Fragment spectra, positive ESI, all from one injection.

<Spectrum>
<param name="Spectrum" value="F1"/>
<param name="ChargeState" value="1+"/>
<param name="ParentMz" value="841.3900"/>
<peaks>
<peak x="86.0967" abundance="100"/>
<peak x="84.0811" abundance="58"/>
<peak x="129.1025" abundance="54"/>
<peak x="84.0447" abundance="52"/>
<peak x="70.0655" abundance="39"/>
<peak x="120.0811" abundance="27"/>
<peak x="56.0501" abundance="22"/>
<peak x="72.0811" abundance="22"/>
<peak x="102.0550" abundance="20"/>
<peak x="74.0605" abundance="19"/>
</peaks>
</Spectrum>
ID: Low-mass fragments fit 129.1025 C6H13N2O+, 120.0811 C8H10N+, 102.0550 C4H8NO2+, 86.0967 C5H12N+, 84.0811 C5H10N+, 84.0447 C4H6NO+, 74.0605 C3H8NO+, 72.0811 C4H10N+, 70.0655 C4H8N+, 56.0501 C3H6N+. No formula scored well. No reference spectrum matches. RT 326 s.

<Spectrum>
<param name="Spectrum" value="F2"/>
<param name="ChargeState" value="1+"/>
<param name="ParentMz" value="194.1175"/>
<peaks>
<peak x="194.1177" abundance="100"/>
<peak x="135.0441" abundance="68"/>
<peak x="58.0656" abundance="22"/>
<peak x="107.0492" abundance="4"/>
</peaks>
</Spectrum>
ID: [M]+ of C11H16NO2; best candidate, uncertain: (4-carboxyphenyl)methyl-trimethylazanium, C[N+](C)(C)Cc1ccc(C(=O)O)cc1. RT 301 s.
Peak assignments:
- 58.0656 C3H8N+
- 107.0492 C7H7O+ (C4H9NO lost)
- 135.0441 C8H7O2+ (C3H9N lost)
- 194.1177 precursor
Ranked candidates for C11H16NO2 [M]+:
- (4-carboxyphenyl)methyl-trimethylazanium, C[N+](C)(C)Cc1ccc(C(=O)O)cc1 (0.58)
- (3-carboxyphenyl)methyl-trimethylazanium, C[N+](C)(C)Cc1cccc(C(=O)O)c1 (0.06)
- not listed (0.36)

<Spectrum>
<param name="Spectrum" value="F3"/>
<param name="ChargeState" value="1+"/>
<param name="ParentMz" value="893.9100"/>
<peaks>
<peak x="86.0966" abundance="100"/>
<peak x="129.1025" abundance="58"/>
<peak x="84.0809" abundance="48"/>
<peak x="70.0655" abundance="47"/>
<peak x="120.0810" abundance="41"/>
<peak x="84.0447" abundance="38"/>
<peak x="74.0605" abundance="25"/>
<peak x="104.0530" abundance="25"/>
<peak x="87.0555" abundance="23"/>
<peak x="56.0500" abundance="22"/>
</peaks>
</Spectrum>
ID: Low-mass fragments fit 129.1025 C6H13N2O+, 120.0810 C8H10N+, 87.0555 C3H7N2O+, 86.0966 C5H12N+, 84.0809 C5H10N+, 84.0447 C4H6NO+, 74.0605 C3H8NO+, 70.0655 C4H8N+, 56.0500 C3H6N+. No formula scored well. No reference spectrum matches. RT 324 s.

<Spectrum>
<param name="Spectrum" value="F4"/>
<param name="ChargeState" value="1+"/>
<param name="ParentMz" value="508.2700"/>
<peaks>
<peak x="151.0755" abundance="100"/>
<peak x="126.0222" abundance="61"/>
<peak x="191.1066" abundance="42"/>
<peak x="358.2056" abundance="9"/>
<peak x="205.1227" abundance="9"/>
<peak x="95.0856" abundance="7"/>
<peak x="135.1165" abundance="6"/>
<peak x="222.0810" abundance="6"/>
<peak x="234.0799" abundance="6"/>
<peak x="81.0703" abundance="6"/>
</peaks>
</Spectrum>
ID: Low-mass fragments fit 135.1165 C10H15+, 95.0856 C7H11+, 81.0703 C6H9+. No formula scored well. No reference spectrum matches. RT 293 s.

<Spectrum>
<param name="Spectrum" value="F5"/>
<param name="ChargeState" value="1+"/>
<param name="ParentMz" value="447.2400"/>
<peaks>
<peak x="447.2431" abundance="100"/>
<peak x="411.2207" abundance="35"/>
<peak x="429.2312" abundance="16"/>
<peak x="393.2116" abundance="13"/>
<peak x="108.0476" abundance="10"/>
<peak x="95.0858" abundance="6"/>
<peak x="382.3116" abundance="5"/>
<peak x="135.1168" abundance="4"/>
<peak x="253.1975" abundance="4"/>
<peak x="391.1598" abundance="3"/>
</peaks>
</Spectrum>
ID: Precursor loses H2O to 429.2312. Low-mass fragments fit 135.1168 C10H15+, 95.0858 C7H11+. No formula scored well. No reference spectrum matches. RT 297 s.

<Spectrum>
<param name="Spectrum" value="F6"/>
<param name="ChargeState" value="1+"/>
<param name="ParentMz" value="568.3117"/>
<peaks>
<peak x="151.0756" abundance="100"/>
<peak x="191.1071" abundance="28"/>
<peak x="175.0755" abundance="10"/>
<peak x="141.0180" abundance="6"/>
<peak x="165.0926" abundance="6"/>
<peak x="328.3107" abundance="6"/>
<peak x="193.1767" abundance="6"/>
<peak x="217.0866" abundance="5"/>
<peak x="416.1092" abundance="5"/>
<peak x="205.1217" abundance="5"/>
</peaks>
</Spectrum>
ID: Best ion formula, uncertain: C29H46NO10+. RT 318 s.
Peak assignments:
- 141.0180 C6H5O4+
- 151.0756 C9H11O2+
- 175.0755 C11H11O2+
- 191.1071 C12H15O2+
- 205.1217 C13H17O2+
- 217.0866 C13H13O3+

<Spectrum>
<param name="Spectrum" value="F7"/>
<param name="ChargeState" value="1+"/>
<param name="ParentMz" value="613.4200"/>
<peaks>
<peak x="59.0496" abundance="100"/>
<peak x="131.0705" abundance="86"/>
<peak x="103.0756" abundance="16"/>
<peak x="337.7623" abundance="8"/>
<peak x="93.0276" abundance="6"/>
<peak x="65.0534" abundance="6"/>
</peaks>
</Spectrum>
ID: Low-mass fragments fit 131.0705 C6H11O3+, 103.0756 C5H11O2+, 59.0496 C3H7O+. Formula candidates: C36H57N2O6+, score 0.13. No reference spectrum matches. RT 312 s.

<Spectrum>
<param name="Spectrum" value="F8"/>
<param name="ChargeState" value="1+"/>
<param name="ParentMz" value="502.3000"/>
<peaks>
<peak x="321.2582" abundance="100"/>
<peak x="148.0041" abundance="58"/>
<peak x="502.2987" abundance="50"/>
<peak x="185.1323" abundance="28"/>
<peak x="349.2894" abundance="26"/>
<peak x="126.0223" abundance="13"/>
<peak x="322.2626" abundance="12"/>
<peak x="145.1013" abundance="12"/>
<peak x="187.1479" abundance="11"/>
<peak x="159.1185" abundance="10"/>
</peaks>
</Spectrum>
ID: Low-mass fragments fit 145.1013 C11H13+. No formula scored well. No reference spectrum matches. RT 299 s.

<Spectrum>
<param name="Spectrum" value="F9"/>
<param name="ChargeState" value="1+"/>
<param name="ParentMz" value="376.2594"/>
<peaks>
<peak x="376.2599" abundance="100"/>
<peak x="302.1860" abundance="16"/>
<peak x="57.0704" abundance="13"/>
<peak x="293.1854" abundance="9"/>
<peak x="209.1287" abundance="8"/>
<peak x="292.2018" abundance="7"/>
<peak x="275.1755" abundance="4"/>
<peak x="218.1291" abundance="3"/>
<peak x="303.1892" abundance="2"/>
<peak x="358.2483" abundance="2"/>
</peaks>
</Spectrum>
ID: [M+H]+ of C21H33N3O3, probably CC(C)(C)C(=O)Nc1cc(NC(=O)C(C)(C)C)cc(NC(=O)C(C)(C)C)c1. Class: Benzene and substituted derivatives. RT 313 s.
Peak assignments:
- 57.0704 C4H9+ (*C(C)(C)C)
- 209.1287 C11H17N2O2+
- 218.1291 C12H16N3O+
- 275.1755 C16H23N2O2+ (*c1cc(NC(=O)C(C)(C)C)cc(NC(=O)C(C)(C)C)c1)
- 292.2018 C16H26N3O2+ (*Nc1cc(NC(=O)C(C)(C)C)cc(NC(=O)C(C)(C)C)c1)
- 293.1854 C16H25N2O3+ (C5H9N lost)
- 302.1860 C17H24N3O2+ (C4H10O lost)
- 358.2483 C21H32N3O2+ (H2O lost)
- 376.2599 precursor
Ranked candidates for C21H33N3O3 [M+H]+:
- CC(C)(C)C(=O)Nc1cc(NC(=O)C(C)(C)C)cc(NC(=O)C(C)(C)C)c1 (0.74)
- not listed (0.26)

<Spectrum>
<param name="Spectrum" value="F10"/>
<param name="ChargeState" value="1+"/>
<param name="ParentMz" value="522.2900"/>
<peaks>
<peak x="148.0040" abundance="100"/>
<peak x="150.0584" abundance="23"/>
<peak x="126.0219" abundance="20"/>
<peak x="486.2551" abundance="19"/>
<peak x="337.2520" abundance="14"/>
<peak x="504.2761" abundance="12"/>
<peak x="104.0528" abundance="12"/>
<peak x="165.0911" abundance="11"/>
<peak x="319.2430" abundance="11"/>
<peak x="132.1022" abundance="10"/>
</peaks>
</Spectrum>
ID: Low-mass fragments fit 132.1022 C6H14NO2+. No formula scored well. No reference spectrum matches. RT 298 s.

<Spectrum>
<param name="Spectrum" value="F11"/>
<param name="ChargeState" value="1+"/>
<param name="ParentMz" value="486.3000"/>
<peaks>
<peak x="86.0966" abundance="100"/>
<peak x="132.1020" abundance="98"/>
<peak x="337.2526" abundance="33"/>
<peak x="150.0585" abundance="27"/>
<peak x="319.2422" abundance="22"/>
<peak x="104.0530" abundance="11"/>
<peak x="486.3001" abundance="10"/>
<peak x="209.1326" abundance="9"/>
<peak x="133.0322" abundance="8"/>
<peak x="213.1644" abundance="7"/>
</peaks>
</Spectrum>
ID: Low-mass fragments fit 132.1020 C6H14NO2+, 86.0966 C5H12N+. Formula candidates: C24H44N3O5S+, score 0.43. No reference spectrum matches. RT 298 s.

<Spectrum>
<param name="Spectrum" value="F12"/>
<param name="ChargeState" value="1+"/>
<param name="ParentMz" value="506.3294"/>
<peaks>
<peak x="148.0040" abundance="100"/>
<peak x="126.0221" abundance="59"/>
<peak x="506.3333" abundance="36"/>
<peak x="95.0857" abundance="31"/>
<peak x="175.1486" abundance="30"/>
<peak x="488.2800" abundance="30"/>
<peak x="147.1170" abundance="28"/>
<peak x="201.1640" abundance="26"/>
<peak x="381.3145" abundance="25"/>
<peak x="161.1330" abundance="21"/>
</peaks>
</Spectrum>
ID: C29H48NO4S+; most likely C29H51NO6S as [M+H-2H2O]+. No structure assigned. Class: Steroids and steroid derivatives. This scan alone may not settle the call. RT 319 s.
Peak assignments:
- 95.0857 C7H11+
- 126.0221 C2H8NO3S+
- 147.1170 C11H15+
- 161.1330 C12H17+
- 175.1486 C13H19+
- 201.1640 C15H21+
- 381.3145 C27H41O+
- 506.3333 precursor
Ranked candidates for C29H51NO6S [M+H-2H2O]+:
- 3alpha,7alpha-dihydroxy-5beta-cholestan-26-oyl taurine, CC(CCCC(C)C1CCC2C3C(O)CC4CC(O)CCC4(C)C3CCC12C)C(=O)NCCS(=O)(=O)O (0.44)
- not listed (0.56)

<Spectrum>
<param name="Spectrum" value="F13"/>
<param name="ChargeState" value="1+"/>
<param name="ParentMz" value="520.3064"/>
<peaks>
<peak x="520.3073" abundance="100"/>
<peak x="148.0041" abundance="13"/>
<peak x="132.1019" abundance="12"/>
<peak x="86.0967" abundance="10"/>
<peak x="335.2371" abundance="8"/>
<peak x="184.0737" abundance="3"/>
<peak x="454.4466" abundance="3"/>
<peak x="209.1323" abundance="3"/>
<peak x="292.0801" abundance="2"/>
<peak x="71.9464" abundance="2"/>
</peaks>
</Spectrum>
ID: Low-mass fragments fit 132.1019 C6H14NO2+, 86.0967 C5H12N+. No formula scored well. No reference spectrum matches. RT 310 s.

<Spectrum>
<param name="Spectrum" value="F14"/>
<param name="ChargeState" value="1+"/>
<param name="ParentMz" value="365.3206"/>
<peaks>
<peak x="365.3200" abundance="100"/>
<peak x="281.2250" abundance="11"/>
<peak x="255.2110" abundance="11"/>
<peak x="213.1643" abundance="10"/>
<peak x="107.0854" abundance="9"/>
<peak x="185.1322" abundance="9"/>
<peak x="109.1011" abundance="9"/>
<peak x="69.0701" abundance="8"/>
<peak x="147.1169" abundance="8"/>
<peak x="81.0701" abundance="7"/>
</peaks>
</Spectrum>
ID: Best ion formula, uncertain: C27H41+. This ion alone may not settle the call. RT 315 s.
Peak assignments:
- 69.0701 C5H9+
- 81.0701 C6H9+
- 107.0854 C8H11+
- 109.1011 C8H13+
- 147.1169 C11H15+
- 185.1322 C14H17+
- 213.1643 C16H21+
- 255.2110 C19H27+
- 365.3200 precursor

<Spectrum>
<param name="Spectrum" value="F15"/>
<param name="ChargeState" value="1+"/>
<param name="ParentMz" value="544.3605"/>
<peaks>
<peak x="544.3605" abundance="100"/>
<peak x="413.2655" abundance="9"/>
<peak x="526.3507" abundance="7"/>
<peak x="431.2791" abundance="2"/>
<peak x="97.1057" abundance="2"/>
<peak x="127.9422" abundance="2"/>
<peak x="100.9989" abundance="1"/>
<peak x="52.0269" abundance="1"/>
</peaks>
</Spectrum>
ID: [M+Na]+ of C30H51NO6; probably Ile-CA, CCC(C)C(NC(=O)CCC(C)C1CCC2C3C(O)CC4CC(O)CCC4(C)C3CC(O)C12C)C(=O)O or a near isomer. Class: Steroids and steroid derivatives. RT 312 s.
Peak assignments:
- 413.2655 C24H38NaO4+
- 431.2791 C26H39O5+
- 526.3507 C30H49NNaO5+ (H2O lost)
- 544.3605 precursor
Ranked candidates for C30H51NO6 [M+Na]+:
- Ile-CA, CCC(C)C(NC(=O)CCC(C)C1CCC2C3C(O)CC4CC(O)CCC4(C)C3CC(O)C12C)C(=O)O (0.16)
- Leucocholic acid, CC(C)CC(NC(=O)CCC(C)C1CCC2C3C(O)CC4CC(O)CCC4(C)C3CC(O)C12C)C(=O)O (0.14)
- CC(CCC(=O)NCCCCCC(=O)O)C1CCC2C3C(O)CC4CC(O)CCC4(C)C3CC(O)C12C (0.14)
- CCC(C)C(NC(=O)CCC(C)C1CCC2C3CC(O)C4CC(O)CCC4(C)C3CC(O)C12C)C(=O)O (0.07)
- not listed (0.49)

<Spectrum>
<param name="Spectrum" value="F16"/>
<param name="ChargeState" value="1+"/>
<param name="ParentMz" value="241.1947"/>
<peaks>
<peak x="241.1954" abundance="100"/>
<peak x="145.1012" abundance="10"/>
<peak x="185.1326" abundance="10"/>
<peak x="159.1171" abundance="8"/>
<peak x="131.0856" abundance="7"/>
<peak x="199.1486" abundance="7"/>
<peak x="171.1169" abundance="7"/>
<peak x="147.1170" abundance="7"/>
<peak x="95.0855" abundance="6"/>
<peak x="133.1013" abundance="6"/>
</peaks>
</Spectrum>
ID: C18H25+; most likely C18H28O2 as [M+H-2H2O]+. No structure assigned. RT 296 s.
Peak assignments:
- 95.0855 C7H11+
- 131.0856 C10H11+
- 133.1013 C10H13+
- 145.1012 C11H13+ (C7H12 lost)
- 147.1170 C11H15+ (C7H10 lost)
- 159.1171 C12H15+ (C6H10 lost)
- 171.1169 C13H15+ (C5H10 lost)
- 185.1326 C14H17+ (C4H8 lost)
- 199.1486 C15H19+ (C3H6 lost)
- 241.1954 precursor
Ranked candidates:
- 19 norandrosterone, CC12CCC3C4CCC(O)CC4CCC3C1CCC2=O as [M+H-2H2O]+ (0.26)
- CC1=C2CCC3C4=C(CCC3C2CC1)CC(O)CC4 as [M+H-H2O]+ (0.08)
- CC12CCC3C4=C(CCCC4)CCC3C1CCC2=O as [M+H-H2O]+ (0.03)
- not listed (0.63)

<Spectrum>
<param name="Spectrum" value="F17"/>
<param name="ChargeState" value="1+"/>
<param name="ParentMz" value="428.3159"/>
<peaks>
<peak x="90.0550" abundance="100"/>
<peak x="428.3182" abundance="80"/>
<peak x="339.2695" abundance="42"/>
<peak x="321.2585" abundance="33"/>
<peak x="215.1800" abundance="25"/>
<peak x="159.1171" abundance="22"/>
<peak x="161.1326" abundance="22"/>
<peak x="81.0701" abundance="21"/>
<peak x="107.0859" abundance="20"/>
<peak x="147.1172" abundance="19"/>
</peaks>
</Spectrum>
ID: [M+H-2H2O]+ of C27H45NO5; probably Alanine conjugated chenodeoxycholic acid, CC(NC(=O)CCC(C)C1CCC2C3C(O)CC4CC(O)CCC4(C)C3CCC12C)C(=O)O or a near isomer. Class: Steroids and steroid derivatives. RT 317 s.
Peak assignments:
- 81.0701 C6H9+
- 90.0550 C3H8NO2+
- 107.0859 C8H11+
- 147.1172 C11H15+
- 159.1171 C12H15+
- 161.1326 C12H17+
- 215.1800 C16H23+
- 321.2585 C24H33+
- 339.2695 C24H35O+ (C3H7NO2 lost)
- 428.3182 precursor
Ranked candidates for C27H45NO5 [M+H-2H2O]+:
- Ala-DCA, CC(NC(=O)CCC(C)C1CCC2C3CCC4CC(O)CCC4(C)C3CC(O)C12C)C(=O)O (0.14)
- Ala-HDCA, CC(NC(=O)CCC(C)C1CCC2C3CC(O)C4CC(O)CCC4(C)C3CCC12C)C(=O)O (in silico) (0.09)
- Alanine conjugated chenodeoxycholic acid, CC(NC(=O)CCC(C)C1CCC2C3C(O)CC4CC(O)CCC4(C)C3CCC12C)C(=O)O (0.08)
- not listed (0.69)

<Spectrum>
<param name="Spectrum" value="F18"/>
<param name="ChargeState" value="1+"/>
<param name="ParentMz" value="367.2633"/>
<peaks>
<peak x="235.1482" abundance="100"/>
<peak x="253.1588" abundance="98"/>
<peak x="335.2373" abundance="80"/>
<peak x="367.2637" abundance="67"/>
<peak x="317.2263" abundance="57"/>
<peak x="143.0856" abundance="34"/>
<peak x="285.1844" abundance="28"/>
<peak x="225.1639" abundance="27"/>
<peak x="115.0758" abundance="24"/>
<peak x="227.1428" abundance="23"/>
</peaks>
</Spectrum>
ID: C25H35O2+; most likely C25H38O4 as [M+H-2H2O]+. No structure assigned. Class: Steroids and steroid derivatives. RT 317 s.
Peak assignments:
- 115.0758 C6H11O2+
- 143.0856 C11H11+
- 225.1639 C17H21+
- 227.1428 C16H19O+
- 235.1482 C18H19+
- 253.1588 C18H21O+
- 285.1844 C19H25O2+ (C6H10 lost)
- 317.2263 C24H29+ (CH6O2 lost)
- 335.2373 C24H31O+ (CH4O lost)
- 367.2637 precursor

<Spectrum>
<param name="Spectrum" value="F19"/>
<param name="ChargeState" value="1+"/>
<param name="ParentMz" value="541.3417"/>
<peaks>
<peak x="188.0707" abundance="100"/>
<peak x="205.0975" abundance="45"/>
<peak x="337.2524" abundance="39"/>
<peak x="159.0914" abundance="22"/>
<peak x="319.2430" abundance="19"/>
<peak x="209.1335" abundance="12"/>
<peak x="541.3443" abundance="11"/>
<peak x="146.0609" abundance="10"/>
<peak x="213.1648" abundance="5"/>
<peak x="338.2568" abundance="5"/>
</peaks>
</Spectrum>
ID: Best ion formula, uncertain: C35H45N2O3+. This ion alone may not settle the call. RT 314 s.
Peak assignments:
- 146.0609 C9H8NO+
- 159.0914 C10H11N2+
- 188.0707 C11H10NO2+
- 205.0975 C11H13N2O2+
- 209.1335 C16H17+
- 213.1648 C16H21+
- 319.2430 C24H31+
- 337.2524 C24H33O+
- 541.3443 precursor

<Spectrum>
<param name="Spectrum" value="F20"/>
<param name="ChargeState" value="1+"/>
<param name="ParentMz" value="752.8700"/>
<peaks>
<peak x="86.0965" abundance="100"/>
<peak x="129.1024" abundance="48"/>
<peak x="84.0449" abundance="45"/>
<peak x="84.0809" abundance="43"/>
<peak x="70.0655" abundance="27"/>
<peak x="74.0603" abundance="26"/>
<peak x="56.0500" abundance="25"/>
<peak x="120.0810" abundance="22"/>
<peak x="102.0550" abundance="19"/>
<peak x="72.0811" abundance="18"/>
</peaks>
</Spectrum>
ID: Low-mass fragments fit 129.1024 C6H13N2O+, 120.0810 C8H10N+, 102.0550 C4H8NO2+, 86.0965 C5H12N+, 84.0809 C5H10N+, 84.0449 C4H6NO+, 74.0603 C3H8NO+, 72.0811 C4H10N+, 70.0655 C4H8N+, 56.0500 C3H6N+. No formula scored well. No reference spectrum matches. RT 327 s.

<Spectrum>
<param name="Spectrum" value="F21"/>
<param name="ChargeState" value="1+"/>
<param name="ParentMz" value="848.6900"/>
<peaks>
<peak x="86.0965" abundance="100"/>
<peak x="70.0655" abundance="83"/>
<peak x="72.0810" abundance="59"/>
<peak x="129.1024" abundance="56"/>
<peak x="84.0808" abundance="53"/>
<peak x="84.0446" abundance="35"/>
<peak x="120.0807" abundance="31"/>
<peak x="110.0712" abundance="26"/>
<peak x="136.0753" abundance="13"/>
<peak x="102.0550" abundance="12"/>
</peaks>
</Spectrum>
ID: Tentatively the lipid CAR 16:0;O (C23H45NO5, [2M+NH4]+). This ion alone may not settle the call. RT 306 s.
Peak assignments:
- 70.0655 C4H8N+
- 72.0810 C4H10N+
- 84.0446 C4H6NO+
- 84.0808 C5H10N+
- 86.0965 C5H12N+
- 102.0550 C4H8NO2+
- 110.0712 C5H8N3+
- 120.0807 C8H10N+
- 129.1024 C6H13N2O+
- 136.0753 C8H10NO+

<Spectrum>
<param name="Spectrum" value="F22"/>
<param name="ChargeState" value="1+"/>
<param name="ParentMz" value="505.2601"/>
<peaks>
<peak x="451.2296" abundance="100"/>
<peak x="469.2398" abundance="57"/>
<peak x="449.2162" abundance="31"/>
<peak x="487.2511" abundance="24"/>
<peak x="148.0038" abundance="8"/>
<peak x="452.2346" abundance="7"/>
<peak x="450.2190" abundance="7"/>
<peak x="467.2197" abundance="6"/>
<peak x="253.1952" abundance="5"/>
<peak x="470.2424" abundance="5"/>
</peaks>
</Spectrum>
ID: Precursor loses H2O to 487.2511, 2 H2O to 469.2398, 3 H2O to 451.2296. No formula scored well. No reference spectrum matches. RT 307 s.

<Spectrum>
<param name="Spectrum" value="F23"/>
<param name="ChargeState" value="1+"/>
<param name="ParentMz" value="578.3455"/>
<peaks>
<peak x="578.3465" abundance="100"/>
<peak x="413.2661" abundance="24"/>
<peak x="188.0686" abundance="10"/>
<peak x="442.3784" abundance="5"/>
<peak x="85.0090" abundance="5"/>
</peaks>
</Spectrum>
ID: [M+Na]+ of C33H49NO6; probably Phe-CA, CC(CCC(=O)NC(Cc1ccccc1)C(=O)O)C1CCC2C3C(O)CC4CC(O)CCC4(C)C3CC(O)C12C or a near isomer. Class: Steroids and steroid derivatives. RT 318 s.
Peak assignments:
- 188.0686 C9H11NNaO2+
- 413.2661 C24H38NaO4+
- 578.3465 precursor
Ranked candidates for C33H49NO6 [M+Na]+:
- Phe-CA, CC(CCC(=O)NC(Cc1ccccc1)C(=O)O)C1CCC2C3C(O)CC4CC(O)CCC4(C)C3CC(O)C12C (0.35)
- CC(CCC(=O)NCC(=O)OCc1ccccc1)C1CCC2C3C(O)CC4CC(O)CCC4(C)C3CC(O)C12C (0.11)
- COC(=O)C(NC(=O)CCC(C)C1CCC2C3C(O)CC4CC(O)CCC4(C)C3CC(O)C12C)c1ccccc1 (0.06)
- Phe-gMCA, CC(CCC(=O)NC(Cc1ccccc1)C(=O)O)C1CCC2C3C(O)C(O)C4CC(O)CCC4(C)C3CCC12C (in silico) (0.03)
- not listed (0.45)

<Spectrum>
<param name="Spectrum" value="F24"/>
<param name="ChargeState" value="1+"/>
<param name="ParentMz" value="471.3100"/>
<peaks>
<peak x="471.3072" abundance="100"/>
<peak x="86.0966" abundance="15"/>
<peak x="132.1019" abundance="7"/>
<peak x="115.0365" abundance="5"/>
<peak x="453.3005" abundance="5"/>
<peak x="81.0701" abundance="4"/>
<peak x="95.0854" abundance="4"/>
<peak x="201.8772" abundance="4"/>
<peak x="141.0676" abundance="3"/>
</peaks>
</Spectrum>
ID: Precursor loses H2O to 453.3005. Low-mass fragments fit 132.1019 C6H14NO2+, 95.0854 C7H11+, 86.0966 C5H12N+, 81.0701 C6H9+. No formula scored well. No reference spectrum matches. RT 320 s.

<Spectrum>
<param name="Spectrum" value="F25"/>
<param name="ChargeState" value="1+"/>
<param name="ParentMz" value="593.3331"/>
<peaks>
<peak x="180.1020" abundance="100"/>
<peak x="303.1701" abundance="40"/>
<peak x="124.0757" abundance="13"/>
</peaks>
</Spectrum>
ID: [M+H]+ of C33H44N4O6; best candidate, uncertain: Urobilinogen, CCC1=C(C)C(Cc2[nH]c(Cc3[nH]c(CC4NC(=O)C(C)=C4CC)c(C)c3CCC(=O)O)c(CCC(=O)O)c2C)NC1=O. Class: Tetrapyrroles and derivatives. RT 304 s.
Peak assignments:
- 124.0757 C7H10NO+
- 180.1020 C10H14NO2+
- 303.1701 C17H23N2O3+
Ranked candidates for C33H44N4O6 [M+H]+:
- Urobilinogen, CCC1=C(C)C(Cc2[nH]c(Cc3[nH]c(CC4NC(=O)C(C)=C4CC)c(C)c3CCC(=O)O)c(CCC(=O)O)c2C)NC1=O (0.70)
- CCC1=C(C)C(Cc2[nH]c(Cc3[nH]c(CC4NC(=O)C(CC)=C4C)c(C)c3CCC(=O)O)c(CCC(=O)O)c2C)NC1=O (0.06)
- not listed (0.24)

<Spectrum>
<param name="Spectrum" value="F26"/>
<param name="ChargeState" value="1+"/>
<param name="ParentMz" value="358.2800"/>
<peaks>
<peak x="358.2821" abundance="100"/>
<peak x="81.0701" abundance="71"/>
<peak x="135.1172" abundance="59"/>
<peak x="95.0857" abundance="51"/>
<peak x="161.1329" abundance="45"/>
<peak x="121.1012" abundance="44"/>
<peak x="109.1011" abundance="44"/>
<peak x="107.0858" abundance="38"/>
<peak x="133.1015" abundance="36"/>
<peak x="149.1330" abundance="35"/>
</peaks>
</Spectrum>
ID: Low-mass fragments fit 149.1330 C11H17+, 135.1172 C10H15+, 133.1015 C10H13+, 121.1012 C9H13+, 109.1011 C8H13+, 107.0858 C8H11+, 95.0857 C7H11+, 81.0701 C6H9+. No formula scored well. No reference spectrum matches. RT 300 s.

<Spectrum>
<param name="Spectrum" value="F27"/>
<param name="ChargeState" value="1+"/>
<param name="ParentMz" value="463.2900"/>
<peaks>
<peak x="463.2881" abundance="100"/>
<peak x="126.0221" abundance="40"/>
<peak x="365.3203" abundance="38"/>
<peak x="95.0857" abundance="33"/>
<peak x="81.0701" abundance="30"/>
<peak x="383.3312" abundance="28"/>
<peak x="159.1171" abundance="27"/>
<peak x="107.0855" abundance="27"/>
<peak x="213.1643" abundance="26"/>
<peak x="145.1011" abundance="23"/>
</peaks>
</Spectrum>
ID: Low-mass fragments fit 159.1171 C12H15+, 145.1011 C11H13+, 107.0855 C8H11+, 95.0857 C7H11+, 81.0701 C6H9+. No formula scored well. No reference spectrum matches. RT 322 s.

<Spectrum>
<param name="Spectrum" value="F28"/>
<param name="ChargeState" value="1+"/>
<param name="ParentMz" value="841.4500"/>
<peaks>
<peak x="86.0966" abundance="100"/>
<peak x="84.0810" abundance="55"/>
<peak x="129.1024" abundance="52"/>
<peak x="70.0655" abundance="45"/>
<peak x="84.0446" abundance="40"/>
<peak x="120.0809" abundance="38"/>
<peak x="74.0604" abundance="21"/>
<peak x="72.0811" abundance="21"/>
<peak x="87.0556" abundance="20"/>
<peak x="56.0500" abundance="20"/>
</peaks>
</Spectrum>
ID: Low-mass fragments fit 129.1024 C6H13N2O+, 120.0809 C8H10N+, 87.0556 C3H7N2O+, 86.0966 C5H12N+, 84.0810 C5H10N+, 84.0446 C4H6NO+, 74.0604 C3H8NO+, 72.0811 C4H10N+, 70.0655 C4H8N+, 56.0500 C3H6N+. No formula scored well. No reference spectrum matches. RT 309 s.

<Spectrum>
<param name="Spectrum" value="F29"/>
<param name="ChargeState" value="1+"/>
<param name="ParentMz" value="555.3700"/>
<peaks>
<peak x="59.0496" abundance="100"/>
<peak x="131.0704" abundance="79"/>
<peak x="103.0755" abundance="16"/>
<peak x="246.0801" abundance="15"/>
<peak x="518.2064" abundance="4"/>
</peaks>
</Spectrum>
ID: Low-mass fragments fit 131.0704 C6H11O3+, 103.0755 C5H11O2+, 59.0496 C3H7O+. No formula scored well. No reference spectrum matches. RT 294 s.

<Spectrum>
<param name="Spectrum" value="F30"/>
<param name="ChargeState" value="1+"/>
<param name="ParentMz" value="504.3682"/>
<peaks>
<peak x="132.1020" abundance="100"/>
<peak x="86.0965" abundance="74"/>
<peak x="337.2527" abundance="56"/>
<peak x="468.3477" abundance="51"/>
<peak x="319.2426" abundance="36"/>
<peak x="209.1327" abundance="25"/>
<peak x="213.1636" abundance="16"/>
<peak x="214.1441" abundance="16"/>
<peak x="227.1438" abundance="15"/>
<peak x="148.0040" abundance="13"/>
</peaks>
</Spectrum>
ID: [M+H-H2O]+ of C30H51NO6; probably Leucocholic acid, CC(C)CC(NC(=O)CCC(C)C1CCC2C3C(O)CC4CC(O)CCC4(C)C3CC(O)C12C)C(=O)O or a near isomer. Class: Steroids and steroid derivatives. RT 312 s.
Peak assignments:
- 86.0965 C5H12N+
- 132.1020 C6H14NO2+
- 209.1327 C16H17+
- 213.1636 C16H21+
- 214.1441 C11H20NO3+
- 227.1438 C16H19O+
- 468.3477 C30H46NO3+ (2 H2O lost)

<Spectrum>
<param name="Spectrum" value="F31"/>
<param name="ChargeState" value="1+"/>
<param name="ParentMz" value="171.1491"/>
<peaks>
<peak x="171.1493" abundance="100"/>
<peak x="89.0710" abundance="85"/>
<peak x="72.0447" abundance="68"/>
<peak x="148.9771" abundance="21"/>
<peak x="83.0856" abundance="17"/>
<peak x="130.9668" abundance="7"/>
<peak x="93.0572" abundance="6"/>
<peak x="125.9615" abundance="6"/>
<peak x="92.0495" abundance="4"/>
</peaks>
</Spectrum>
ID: [M+H]+ of C9H18N2O; best candidate, uncertain: 3-Cyclohexyl-1,1-dimethylurea, CN(C)C(=O)NC1CCCCC1. RT 319 s.
Peak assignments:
- 72.0447 C3H6NO+ (C6H13N lost)
- 83.0856 C6H11+ (C3H8N2O lost)
- 89.0710 C3H9N2O+ (C6H10 lost)
- 92.0495 C6H6N+ (C3H13NO lost)
- 171.1493 precursor
Ranked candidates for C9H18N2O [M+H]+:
- 3-Cyclohexyl-1,1-dimethylurea, CN(C)C(=O)NC1CCCCC1 (0.57)
- not listed (0.43)

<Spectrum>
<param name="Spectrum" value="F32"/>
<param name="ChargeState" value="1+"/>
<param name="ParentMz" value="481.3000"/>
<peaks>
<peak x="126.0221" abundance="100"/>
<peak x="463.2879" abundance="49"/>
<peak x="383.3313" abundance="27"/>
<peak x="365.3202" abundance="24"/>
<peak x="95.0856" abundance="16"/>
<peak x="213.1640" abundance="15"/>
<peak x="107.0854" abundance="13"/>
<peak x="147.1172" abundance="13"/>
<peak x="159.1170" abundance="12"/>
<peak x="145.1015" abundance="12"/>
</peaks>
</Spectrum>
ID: Low-mass fragments fit 159.1170 C12H15+, 147.1172 C11H15+, 145.1015 C11H13+, 107.0854 C8H11+, 95.0856 C7H11+. Formula candidates: C28H41N4OS+, score 0.39. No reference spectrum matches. RT 322 s.

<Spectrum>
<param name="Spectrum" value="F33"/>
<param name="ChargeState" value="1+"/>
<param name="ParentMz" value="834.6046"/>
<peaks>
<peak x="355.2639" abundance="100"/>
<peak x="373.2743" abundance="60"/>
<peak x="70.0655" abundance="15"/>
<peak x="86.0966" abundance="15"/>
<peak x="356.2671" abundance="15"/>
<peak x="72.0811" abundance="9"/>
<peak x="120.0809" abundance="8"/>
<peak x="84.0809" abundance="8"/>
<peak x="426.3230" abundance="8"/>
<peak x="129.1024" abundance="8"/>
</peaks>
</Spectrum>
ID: Low-mass fragments fit 129.1024 C6H13N2O+, 120.0809 C8H10N+, 86.0966 C5H12N+, 84.0809 C5H10N+, 72.0811 C4H10N+, 70.0655 C4H8N+. No formula scored well. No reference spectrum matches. RT 296 s.

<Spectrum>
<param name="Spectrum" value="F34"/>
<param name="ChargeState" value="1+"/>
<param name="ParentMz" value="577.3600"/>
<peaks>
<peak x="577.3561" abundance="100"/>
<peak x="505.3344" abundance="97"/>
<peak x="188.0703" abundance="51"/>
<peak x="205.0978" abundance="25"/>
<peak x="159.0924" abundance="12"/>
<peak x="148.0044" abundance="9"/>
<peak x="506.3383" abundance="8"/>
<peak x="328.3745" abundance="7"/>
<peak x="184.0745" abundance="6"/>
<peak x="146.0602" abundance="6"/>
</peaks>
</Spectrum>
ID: Low-mass fragments fit 159.0924 C10H11N2+. No formula scored well. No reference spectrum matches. RT 293 s.

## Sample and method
Organism or sample type: Mus musculus
Acquired on: Q Exactive
Study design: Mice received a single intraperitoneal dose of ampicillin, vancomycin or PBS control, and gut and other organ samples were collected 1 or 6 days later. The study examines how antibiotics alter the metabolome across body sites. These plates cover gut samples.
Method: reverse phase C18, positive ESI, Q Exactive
Extract: methanol-water (1:1)
Material: gallbladder
Dataset: ABX 3D Mouse Plates 1-16
